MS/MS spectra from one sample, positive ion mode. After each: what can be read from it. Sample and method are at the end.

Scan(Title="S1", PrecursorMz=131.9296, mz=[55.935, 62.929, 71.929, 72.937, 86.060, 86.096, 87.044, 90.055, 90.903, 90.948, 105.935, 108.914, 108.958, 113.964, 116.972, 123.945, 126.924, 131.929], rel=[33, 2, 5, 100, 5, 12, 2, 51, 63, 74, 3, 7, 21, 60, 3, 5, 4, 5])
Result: Reads as inorganic or metal-containing ion. Estimated probability 0.80. tR 2.1 min.

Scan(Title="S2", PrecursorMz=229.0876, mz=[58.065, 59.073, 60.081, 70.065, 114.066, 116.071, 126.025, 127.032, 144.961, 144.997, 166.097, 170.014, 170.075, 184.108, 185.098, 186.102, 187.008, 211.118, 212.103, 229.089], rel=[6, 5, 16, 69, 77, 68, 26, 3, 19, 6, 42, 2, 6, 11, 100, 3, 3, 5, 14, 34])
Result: Precursor loses CO2 to 185.098. Fragments with one fitting formula: 166.097 C8H12N3O+, 114.066 C4H8N3O+, 60.081 C3H10N+. Formula: undetermined. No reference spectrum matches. tR 2.0 min.

Scan(Title="S3", PrecursorMz=229.1293, mz=[58.065, 59.073, 60.081, 70.065, 86.071, 114.066, 116.071, 116.966, 126.025, 144.961, 152.004, 157.067, 166.097, 170.014, 170.075, 184.108, 185.098, 186.103, 187.007, 211.119, 212.103, 229.129], rel=[2, 3, 12, 46, 1, 51, 48, 1, 16, 9, 2, 2, 25, 3, 6, 8, 61, 3, 2, 5, 9, 100], annotation=["", "", "C3H10N+", "C4H8N+", "", "C4H8N3O+", "C5H10NO2+", "", "", "", "", "", "C8H12N3O+ loss of CH5NO2", "", "", "C8H14N3O2+ loss of CH3NO", "", "", "", "C9H15N4O2+ loss of H2O", "C9H14N3O3+ loss of NH3", "C9H17N4O3+ (precursor)"])
Result: Tentatively CC1NC(=NCCCC(N)C(=O)O)N=C1O (C9H16N4O3, [M+H]+). Class: Carboxylic acids and derivatives. Estimated probability 0.70. tR 2.0 min.
Chance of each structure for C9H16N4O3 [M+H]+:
0.70 CC1NC(=NCCCC(N)C(=O)O)N=C1O
0.07 CC1C(=O)NC(=N)N1CCCC(N)C(=O)O
0.03 Cc1[nH]c(NC(CCCN)C(=O)O)nc1O
0.20 not listed

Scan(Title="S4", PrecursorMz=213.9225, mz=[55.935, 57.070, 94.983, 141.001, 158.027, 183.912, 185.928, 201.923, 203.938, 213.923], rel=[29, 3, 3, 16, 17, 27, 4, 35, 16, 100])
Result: Reads as inorganic or metal-containing ion. Estimated probability 0.80. tR 2.5 min.

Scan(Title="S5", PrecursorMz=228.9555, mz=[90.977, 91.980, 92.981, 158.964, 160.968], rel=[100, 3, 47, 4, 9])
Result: Reads as inorganic or metal-containing ion. This scan alone may not settle the call. Estimated probability 0.78. tR 1.4 min.

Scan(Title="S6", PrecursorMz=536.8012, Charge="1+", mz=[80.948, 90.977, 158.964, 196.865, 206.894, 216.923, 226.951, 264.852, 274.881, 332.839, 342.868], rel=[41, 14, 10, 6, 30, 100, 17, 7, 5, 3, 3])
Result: Reads as inorganic or metal-containing ion. Estimated probability 0.80. tR 1.5 min.

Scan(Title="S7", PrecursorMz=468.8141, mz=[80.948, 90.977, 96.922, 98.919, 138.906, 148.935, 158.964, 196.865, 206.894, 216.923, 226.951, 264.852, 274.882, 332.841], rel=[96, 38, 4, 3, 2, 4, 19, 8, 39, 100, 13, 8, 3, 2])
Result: Reads as inorganic or metal-containing ion. Estimated probability 0.80. tR 1.5 min.

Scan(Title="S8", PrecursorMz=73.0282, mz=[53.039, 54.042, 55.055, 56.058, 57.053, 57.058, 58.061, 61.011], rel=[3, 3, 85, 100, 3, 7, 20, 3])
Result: Ion formula C3H5O2+; adduct and structure open. Possibly formed in the source. Much of the strong signal is not assigned to this ion. tR 2.6 min.

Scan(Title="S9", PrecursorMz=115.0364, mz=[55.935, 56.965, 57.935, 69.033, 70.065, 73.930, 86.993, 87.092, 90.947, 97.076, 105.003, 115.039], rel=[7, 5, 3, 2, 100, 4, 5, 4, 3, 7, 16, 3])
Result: Formula: undetermined. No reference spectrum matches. tR 1.4 min.

Scan(Title="S10", PrecursorMz=285.1278, mz=[57.070, 70.065, 71.086, 85.101, 89.993, 116.966, 136.048, 154.059, 154.085, 159.013, 172.005, 178.964, 201.060, 239.047, 241.091, 243.106, 257.058], rel=[6, 7, 5, 3, 3, 10, 73, 100, 3, 13, 4, 5, 8, 4, 8, 8, 7], annotation=["C4H9+", "C4H8N+", "", "", "", "", "C4H7N3NaO+", "C4H9N3NaO2+", "", "", "", "", "C4H10N4NaO4+ loss of C4H8N2", "", "C7H14N4NaO4+ loss of CH4N2", "C7H16N4NaO4+ loss of CH2N2", ""])
Result: Ion formula probably C8H18N6NaO4+. Estimated probability 0.56. tR 1.9 min.

Scan(Title="S11", PrecursorMz=146.0269, mz=[55.054, 55.935, 58.995, 60.081, 72.045, 72.937, 74.024, 80.049, 81.033, 82.065, 83.049, 85.028, 86.990, 87.044, 90.948, 98.106, 99.044, 100.021, 100.047, 100.076, 101.060, 105.000, 108.958, 110.060, 111.044, 117.959, 118.065, 118.967, 127.131, 128.020, 128.042, 128.070, 129.055, 136.953, 138.970, 146.027], rel=[2, 14, 14, 14, 7, 16, 2, 2, 5, 7, 4, 2, 11, 26, 19, 2, 4, 100, 11, 29, 4, 22, 5, 6, 4, 2, 5, 10, 2, 3, 5, 13, 4, 3, 2, 46], annotation=["", "", "C2H3S+ loss of C3H5NO2", "", "C3H6NO+ loss of C2H2OS", "", "", "", "C5H5O+ loss of H3NOS", "C5H8N+ loss of O2S", "C5H7O+ loss of HNOS", "", "C3H3OS+ loss of C2H5NO", "C4H7O2+ loss of CHNS", "", "", "", "C4H6NS+ loss of CH2O2", "", "", "", "C3H5O2S+ loss of C2H3N", "", "", "", "", "", "", "", "", "", "", "", "", "", "C5H8NO2S+ (precursor)"])
Result: Ion C5H8NO2S+, likely [M+H]+ of C5H7NO2S; structure open. Estimated probability 0.82. tR 2.2 min.

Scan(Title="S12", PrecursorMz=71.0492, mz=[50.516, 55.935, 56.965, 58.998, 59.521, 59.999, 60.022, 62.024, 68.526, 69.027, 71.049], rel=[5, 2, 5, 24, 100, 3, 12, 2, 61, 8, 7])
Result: Ion formula probably C4H7O+. Possibly formed in the source. Much of the strong signal is not assigned to this ion. tR 1.2 min.

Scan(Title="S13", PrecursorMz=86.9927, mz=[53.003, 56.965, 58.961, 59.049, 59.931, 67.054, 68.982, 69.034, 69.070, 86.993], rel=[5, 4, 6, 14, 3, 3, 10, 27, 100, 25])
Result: Formula: undetermined. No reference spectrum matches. tR 2.2 min.

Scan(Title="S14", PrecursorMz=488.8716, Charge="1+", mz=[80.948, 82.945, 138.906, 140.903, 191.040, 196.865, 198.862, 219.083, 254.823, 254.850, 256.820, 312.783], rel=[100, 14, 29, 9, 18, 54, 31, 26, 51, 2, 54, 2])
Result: Reads as inorganic or metal-containing ion. Estimated probability 0.80. tR 1.5 min.

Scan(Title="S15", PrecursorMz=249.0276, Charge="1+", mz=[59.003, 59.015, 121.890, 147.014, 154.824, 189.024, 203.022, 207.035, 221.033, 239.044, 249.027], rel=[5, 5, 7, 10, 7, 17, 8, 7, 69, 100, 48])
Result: Reads as metal adduct ion. Estimated probability 0.57. tR 2.0 min.

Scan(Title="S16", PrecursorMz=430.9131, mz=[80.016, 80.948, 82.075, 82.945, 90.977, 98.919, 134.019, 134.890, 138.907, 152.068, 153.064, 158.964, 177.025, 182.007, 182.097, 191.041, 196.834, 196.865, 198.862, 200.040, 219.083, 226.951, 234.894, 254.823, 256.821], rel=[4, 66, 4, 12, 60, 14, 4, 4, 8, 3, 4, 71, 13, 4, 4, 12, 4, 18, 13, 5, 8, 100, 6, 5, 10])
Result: Reads as inorganic or metal-containing ion. Estimated probability 0.80. tR 1.5 min.

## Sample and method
Organism: Homo sapiens
Preparation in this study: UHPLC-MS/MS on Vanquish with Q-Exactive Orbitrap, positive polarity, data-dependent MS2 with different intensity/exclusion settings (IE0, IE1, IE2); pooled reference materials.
Sample: method: LC-MS/MS positive, data-dependent MS2 setting IE1; material: plasma (reference material SRM 1950)
Data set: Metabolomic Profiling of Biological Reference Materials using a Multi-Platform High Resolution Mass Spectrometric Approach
